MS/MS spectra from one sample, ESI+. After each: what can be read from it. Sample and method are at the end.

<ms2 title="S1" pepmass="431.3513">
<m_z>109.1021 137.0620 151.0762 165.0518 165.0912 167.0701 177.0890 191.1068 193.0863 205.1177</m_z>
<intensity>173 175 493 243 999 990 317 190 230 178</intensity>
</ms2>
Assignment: Ion formula probably C28H47O3+. This scan alone may not settle the call. Retention 11.0 min.
Assigned peaks: m/z 193.0863 C11H13O3+; m/z 191.1068 C12H15O2+; m/z 167.0701 C9H11O3+; m/z 165.0912 C10H13O2+

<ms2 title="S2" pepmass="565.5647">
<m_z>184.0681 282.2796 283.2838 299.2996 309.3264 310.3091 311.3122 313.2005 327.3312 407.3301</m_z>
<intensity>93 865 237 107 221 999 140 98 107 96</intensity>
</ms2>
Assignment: Ion formula probably C36H73N2O2+. Retention 10.4 min.
Candidates for C36H72N2O2 [M+H]+, with the chance of each: 0.19 N-[2-(hexadecanoylamino)ethyl]octadecanamide, CCCCCCCCCCCCCCCCCC(=O)NCCNC(=O)CCCCCCCCCCCCCCC; 0.09 N-[4-(hexadecanoylamino)butyl]hexadecanamide, CCCCCCCCCCCCCCCC(=O)NCCCCNC(=O)CCCCCCCCCCCCCCC; 0.72 something else
Assigned peaks: m/z 310.3091 C20H40NO+; m/z 309.3264 C20H41N2+; m/z 282.2796 C18H36NO+

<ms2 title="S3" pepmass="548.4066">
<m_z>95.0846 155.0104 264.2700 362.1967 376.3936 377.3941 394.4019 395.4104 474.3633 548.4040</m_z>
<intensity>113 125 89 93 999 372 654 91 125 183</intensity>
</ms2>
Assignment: Likely the lipid LPE O-24:2 (C29H58NO6P, [M+H]+). Retention 9.8 min.
Assigned peaks: m/z 548.4040 C29H59NO6P+ (precursor); m/z 394.4019 C26H52NO+; m/z 376.3936 C26H50N+; m/z 155.0104 C3H8O5P+; m/z 95.0846 C7H11+

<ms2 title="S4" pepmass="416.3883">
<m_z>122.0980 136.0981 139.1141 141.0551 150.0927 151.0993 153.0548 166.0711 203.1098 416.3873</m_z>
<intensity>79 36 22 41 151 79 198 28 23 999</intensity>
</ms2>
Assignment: Ion formula probably C28H50NO+. This scan alone may not settle the call. Retention 10.7 min.

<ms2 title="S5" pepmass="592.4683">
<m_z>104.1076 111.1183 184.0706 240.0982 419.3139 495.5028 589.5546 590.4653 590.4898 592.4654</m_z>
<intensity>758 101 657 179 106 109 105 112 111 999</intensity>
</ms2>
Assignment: Likely the lipid LPC O-24:1 (C32H66NO6P, [M+H]+). Retention 10.4 min.

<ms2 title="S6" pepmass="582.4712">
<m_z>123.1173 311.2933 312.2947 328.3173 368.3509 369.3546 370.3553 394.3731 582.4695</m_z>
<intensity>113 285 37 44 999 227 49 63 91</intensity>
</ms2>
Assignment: Ion formula probably C34H64NO6+. This scan alone may not settle the call. Retention 9.8 min.
Assigned peaks: m/z 582.4695 C34H64NO6+ (precursor); m/z 368.3509 C23H46NO2+; m/z 311.2933 C20H39O2+; m/z 123.1173 C9H15+

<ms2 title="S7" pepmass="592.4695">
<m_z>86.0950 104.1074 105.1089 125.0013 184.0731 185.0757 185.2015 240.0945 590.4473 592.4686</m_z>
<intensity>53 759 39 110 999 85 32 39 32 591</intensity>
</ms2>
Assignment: A weak lead: LPC O-24:1, C32H66NO6P, [M+H]+. This scan alone may not settle the call. Retention 9.8 min.
Assigned peaks: m/z 592.4686 C32H67NO6P+ (precursor); m/z 104.1074 C5H14NO+

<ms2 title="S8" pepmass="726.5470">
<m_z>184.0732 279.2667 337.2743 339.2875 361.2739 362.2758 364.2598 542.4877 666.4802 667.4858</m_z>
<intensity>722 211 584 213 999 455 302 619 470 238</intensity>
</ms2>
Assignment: No confident match or formula. Retention 10.9 min.

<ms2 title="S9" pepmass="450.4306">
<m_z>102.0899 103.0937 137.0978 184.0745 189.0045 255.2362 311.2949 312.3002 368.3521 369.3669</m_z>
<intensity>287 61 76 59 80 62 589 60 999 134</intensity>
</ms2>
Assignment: Ranked ion formulas (unconfirmed): C29H56NO2+ (43% of fragment height). Retention 9.9 min.

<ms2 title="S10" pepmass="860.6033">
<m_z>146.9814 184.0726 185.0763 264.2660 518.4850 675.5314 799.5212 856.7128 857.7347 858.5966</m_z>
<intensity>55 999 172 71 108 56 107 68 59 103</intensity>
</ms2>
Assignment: A weak lead: PC 42:8, C50H84NO8P, [M+H]+. The selected precursor is its M+2 isotope peak. Retention 10.4 min.

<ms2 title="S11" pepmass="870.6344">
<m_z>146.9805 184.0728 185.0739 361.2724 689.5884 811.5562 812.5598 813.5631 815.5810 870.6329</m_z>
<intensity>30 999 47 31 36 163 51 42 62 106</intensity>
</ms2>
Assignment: Ion formula probably C52H89NO7P+. This scan alone may not settle the call. Retention 9.7 min.

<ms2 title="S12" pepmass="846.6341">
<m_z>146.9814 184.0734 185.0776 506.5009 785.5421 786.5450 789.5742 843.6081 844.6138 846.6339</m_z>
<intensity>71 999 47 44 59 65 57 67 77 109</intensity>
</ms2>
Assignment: A weak lead: PC O-42:7, C50H88NO7P, [M+H]+. This scan alone may not settle the call. Retention 10.9 min.
Assigned peaks: m/z 846.6339 C50H89NO7P+ (precursor); m/z 789.5742 C47H82O7P+ (C3H7N lost)

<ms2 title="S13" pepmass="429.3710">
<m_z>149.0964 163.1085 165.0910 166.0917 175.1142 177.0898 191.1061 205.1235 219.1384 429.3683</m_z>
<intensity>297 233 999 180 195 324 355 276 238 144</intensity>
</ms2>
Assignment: Ion formula C29H49O2+; adduct and structure open. This scan alone may not settle the call. Retention 10.8 min.
Assigned peaks: m/z 429.3683 C29H49O2+ (precursor); m/z 219.1384 C14H19O2+; m/z 191.1061 C12H15O2+; m/z 177.0898 C11H13O2+; m/z 165.0910 C10H13O2+; m/z 149.0964 C10H13O+

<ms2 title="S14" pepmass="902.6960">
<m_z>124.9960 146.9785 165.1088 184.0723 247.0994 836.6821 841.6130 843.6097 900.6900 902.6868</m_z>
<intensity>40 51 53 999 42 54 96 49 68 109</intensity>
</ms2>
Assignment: Likely the lipid PC O-46:7 (C54H96NO7P, [M+H]+). Retention 11.0 min.

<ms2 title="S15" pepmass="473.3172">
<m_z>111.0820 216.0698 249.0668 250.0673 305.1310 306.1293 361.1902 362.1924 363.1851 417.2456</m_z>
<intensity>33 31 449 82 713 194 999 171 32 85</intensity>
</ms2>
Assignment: Ion C29H46O3P+, likely [M+H]+ of C29H45O3P; structure open. Likely class: Benzene and substituted derivatives. This scan alone may not settle the call. Retention 9.8 min.
Candidates for C29H45O3P [M+H]+, with the chance of each: 0.24 bis(2,4-ditert-butylphenyl) methyl phosphite, COP(Oc1ccc(C(C)(C)C)cc1C(C)(C)C)Oc1ccc(C(C)(C)C)cc1C(C)(C)C; 0.07 CC(C)(C)c1ccc(OP(C)(=O)Oc2ccc(C(C)(C)C)cc2C(C)(C)C)c(C(C)(C)C)c1; 0.03 Cc1cc(C(C)(C)C)c(OP(O)Oc2ccc(C(C)(C)C)cc2C(C)(C)C)c(C(C)(C)C)c1; 0.66 something else
Assigned peaks: m/z 361.1902 C21H30O3P+; m/z 249.0668 C13H14O3P+

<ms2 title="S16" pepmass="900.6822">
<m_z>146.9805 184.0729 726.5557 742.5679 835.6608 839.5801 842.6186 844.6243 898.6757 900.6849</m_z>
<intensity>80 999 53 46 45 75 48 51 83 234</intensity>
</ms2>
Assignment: Likely the lipid PC O-46:8 (C54H94NO7P, [M+H]+). Retention 10.4 min.
Assigned peaks: m/z 900.6849 C54H95NO7P+ (precursor); m/z 726.5557 C45H77NO4P+

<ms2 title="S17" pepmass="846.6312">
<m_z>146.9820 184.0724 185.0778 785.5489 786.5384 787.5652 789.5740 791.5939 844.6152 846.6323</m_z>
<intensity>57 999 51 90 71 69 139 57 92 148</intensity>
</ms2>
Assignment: A weak lead: PC O-42:7, C50H88NO7P, [M+H]+. This scan alone may not settle the call. Retention 11.3 min.
Assigned peaks: m/z 846.6323 C50H89NO7P+ (precursor); m/z 791.5939 C47H84O7P+ (C3H5N lost); m/z 789.5740 C47H82O7P+ (C3H7N lost)

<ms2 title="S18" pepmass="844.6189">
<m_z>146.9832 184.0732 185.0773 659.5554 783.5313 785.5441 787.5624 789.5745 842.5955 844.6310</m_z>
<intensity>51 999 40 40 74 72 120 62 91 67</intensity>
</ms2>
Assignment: Ion formula probably C48H88NNaO7P+. Retention 10.3 min.
Assigned peaks: m/z 785.5441 C45H79NaO7P+ (C3H9N lost); m/z 146.9832 C4H4O4P+

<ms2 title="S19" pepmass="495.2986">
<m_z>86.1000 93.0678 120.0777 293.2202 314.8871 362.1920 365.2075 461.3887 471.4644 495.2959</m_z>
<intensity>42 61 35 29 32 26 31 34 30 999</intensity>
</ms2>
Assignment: Ion formula C29H45NaO3P+; adduct and structure open. This ion alone may not settle the call. Retention 9.8 min.

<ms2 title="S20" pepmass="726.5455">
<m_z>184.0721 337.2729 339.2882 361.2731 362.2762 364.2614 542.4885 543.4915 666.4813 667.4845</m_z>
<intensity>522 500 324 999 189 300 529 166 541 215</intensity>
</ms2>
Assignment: Ion formula probably C41H77NO7P+. Likely class: Glycerophospholipids. Retention 10.4 min.
Assigned peaks: m/z 666.4813 C38H69NO6P+ (C3H8O lost); m/z 361.2731 C23H37O3+; m/z 339.2882 C21H39O3+; m/z 337.2729 C21H37O3+

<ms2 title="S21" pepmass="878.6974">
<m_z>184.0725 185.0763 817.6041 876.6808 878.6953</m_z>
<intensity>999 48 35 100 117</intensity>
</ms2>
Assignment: Ion C52H97NO7P+, likely [M+H]+ of C52H96NO7P; structure open. Retention 9.7 min.

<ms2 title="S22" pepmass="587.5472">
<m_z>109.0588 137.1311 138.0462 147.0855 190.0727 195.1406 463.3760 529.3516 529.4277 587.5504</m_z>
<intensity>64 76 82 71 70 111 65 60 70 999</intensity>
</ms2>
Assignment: Ion formula probably C36H72N2NaO2+. This ion alone may not settle the call. Retention 10.4 min.

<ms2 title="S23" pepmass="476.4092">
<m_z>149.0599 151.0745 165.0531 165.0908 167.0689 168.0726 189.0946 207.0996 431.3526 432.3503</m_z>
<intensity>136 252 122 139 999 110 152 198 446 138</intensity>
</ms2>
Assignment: Ion formula probably C30H54NO3+. Retention 11.0 min.
Assigned peaks: m/z 431.3526 C28H47O3+ (C2H7N lost); m/z 167.0689 C9H11O3+; m/z 165.0908 C10H13O2+; m/z 151.0745 C9H11O2+; m/z 149.0599 C9H9O2+

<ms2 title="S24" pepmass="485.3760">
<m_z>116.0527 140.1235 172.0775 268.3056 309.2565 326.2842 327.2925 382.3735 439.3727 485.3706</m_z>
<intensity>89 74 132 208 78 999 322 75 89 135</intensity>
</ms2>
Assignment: Ion formula C27H53N2O3S+; adduct and structure open. This scan alone may not settle the call. Retention 10.2 min.

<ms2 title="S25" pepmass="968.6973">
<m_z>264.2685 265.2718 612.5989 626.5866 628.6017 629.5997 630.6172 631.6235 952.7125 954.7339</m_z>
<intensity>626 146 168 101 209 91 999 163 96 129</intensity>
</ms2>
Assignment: Likely the lipid Hex2Cer 40:1;O2 (C52H99NO13, [M+Na]+). This ion alone may not settle the call. Retention 10.2 min.
Assigned peaks: m/z 630.6172 C42H80NO2+; m/z 628.6017 C42H78NO2+; m/z 626.5866 C42H76NO2+; m/z 264.2685 C18H34N+

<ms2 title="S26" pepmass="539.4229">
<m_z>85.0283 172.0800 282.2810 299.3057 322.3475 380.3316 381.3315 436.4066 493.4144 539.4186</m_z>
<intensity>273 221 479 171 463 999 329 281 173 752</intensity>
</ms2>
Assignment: By mass alone: 85.0283 C4H5O2+. Retention 11.1 min.

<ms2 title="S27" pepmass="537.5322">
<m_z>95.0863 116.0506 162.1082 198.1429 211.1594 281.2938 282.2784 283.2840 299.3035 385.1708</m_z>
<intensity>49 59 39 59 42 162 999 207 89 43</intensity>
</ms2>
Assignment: Tentatively N-[2-(hexadecanoylamino)ethyl]hexadecanamide, CCCCCCCCCCCCCCCC(=O)NCCNC(=O)CCCCCCCCCCCCCCC or a related isomer (C34H68N2O2, [M+H]+). This scan alone may not settle the call. Retention 10.5 min.
Candidates for C34H68N2O2 [M+H]+, with the chance of each: 0.56 N-[2-(hexadecanoylamino)ethyl]hexadecanamide, CCCCCCCCCCCCCCCC(=O)NCCNC(=O)CCCCCCCCCCCCCCC; 0.44 something else
Assigned peaks: m/z 282.2784 C18H36NO+; m/z 281.2938 C18H37N2+; m/z 95.0863 C7H11+

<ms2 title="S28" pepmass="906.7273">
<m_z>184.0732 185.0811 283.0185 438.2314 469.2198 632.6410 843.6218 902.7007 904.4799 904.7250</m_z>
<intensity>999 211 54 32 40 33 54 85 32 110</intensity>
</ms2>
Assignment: Ion C54H101NO7P+, likely [M+H]+ of C54H100NO7P; structure open. Likely class: Glycerophospholipids. Retention 11.0 min.
Assigned peaks: m/z 185.0811 C9H13O4+

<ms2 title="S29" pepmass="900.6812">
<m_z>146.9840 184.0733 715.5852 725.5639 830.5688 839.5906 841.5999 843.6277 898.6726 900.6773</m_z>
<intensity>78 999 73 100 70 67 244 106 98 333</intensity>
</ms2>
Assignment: Ion formula probably C54H95NO7P+. Likely class: Glycerophospholipids. Retention 10.8 min.
Assigned peaks: m/z 725.5639 C46H78O4P+; m/z 146.9840 C4H4O4P+

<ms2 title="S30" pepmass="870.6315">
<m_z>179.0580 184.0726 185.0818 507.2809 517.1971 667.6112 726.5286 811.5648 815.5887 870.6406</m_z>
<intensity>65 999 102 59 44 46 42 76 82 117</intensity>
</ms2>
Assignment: Ion formula probably C52H89NO7P+. This scan alone may not settle the call. Retention 10.2 min.
Assigned peaks: m/z 870.6406 C52H89NO7P+ (precursor); m/z 811.5648 C49H80O7P+ (C3H9N lost); m/z 667.6112 C42H84O3P+

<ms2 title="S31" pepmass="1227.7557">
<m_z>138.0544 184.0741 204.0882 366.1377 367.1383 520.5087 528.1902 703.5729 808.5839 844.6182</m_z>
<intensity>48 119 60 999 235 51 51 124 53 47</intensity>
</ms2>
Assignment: Ion C60H111N2O23+, likely [M+H]+ of C60H110N2O23; structure open. Likely class: Sphingolipids. Retention 9.7 min.
Candidates for C60H110N2O23 [M+H]+, with the chance of each: 0.11 GA1 d18:1/16:0, CCCCCCCCCCCCCC=CC(O)C(COC1OC(CO)C(OC2OC(CO)C(OC3OC(CO)C(O)C(OC4OC(CO)C(O)C(O)C4O)C3NC(C)=O)C(O)C2O)C(O)C1O)NC(=O)CCCCCCCCCCCCCCC; 0.09 Gb4Cer d18:1/16:0, CCCCCCCCCCCCCC=CC(O)C(COC1OC(CO)C(OC2OC(CO)C(OC3OC(CO)C(O)C(OC4OC(CO)C(O)C(O)C4NC(C)=O)C3O)C(O)C2O)C(O)C1O)NC(=O)CCCCCCCCCCCCCCC; 0.07 GA1 d18:0/32:6, CCCCCCCCCC=CCCCCC(=O)NC(COC1OC(CO)C(OC2OC(CO)C(OC3OC(CO)C(O)C(OC4OC(CO)C(O)C(O)C4O)C3NC(C)=O)C(O)C2O)C(O)C1O)C(O)CCCCCCCCCCCCCCC; 0.07 GA1 d18:0/28:5, CCCCCCC=CCCCCCCCC(=O)NC(COC1OC(CO)C(OC2OC(CO)C(OC3OC(CO)C(O)C(OC4OC(CO)C(O)C(O)C4O)C3NC(C)=O)C(O)C2O)C(O)C1O)C(O)CCCCCCCCCCCCCCC; 0.05 GA1 d20:0/14:1, CCCCC=CCCCCCCCC(=O)NC(COC1OC(CO)C(OC2OC(CO)C(OC3OC(CO)C(O)C(OC4OC(CO)C(O)C(O)C4O)C3NC(C)=O)C(O)C2O)C(O)C1O)C(O)CCCCCCCCCCCCCCCCC; 0.61 something else
Assigned peaks: m/z 366.1377 C14H24NO10+; m/z 138.0544 C7H8NO2+

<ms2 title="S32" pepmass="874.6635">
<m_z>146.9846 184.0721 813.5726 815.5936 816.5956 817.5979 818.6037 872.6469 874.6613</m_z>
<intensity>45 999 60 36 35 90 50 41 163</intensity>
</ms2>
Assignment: A weak lead: PC O-44:7, C52H92NO7P, [M+H]+. This scan alone may not settle the call. Retention 10.9 min.
Assigned peaks: m/z 874.6613 C52H93NO7P+ (precursor); m/z 818.6037 C48H85NO7P+ (C4H8 lost); m/z 146.9846 C4H4O4P+

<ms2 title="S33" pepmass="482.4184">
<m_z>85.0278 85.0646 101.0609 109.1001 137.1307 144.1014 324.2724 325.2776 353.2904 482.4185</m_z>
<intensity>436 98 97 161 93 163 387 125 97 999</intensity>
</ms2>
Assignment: By mass alone: 144.1014 C7H14NO2+, 85.0646 C5H9O+, 85.0278 C4H5O2+. Retention 9.7 min.

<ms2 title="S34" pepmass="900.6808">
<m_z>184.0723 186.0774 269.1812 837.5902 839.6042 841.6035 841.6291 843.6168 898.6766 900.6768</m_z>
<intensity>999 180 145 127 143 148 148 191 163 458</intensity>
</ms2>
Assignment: Ion formula probably C52H96NNaO7P+. This ion alone may not settle the call. Retention 11.2 min.
Assigned peaks: m/z 900.6768 C52H96NNaO7P+ (precursor); m/z 841.6291 C49H89NNaO6P+•; m/z 841.6035 C49H87NaO7P+ (C3H9N lost)

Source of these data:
Source: Homo sapiens
Instrument: maXis
Preparation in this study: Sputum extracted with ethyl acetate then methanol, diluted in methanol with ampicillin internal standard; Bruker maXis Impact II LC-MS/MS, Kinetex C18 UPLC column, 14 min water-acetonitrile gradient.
Run details: material: sputum; clinical group: cystic fibrosis; extract: ethyl acetate and methanol; method: Bruker maXis Impact II, C18 reversed-phase LC-MS/MS
Project: Longitudinal CF Sputum Samples
Keywords: Cystic Fibrosis
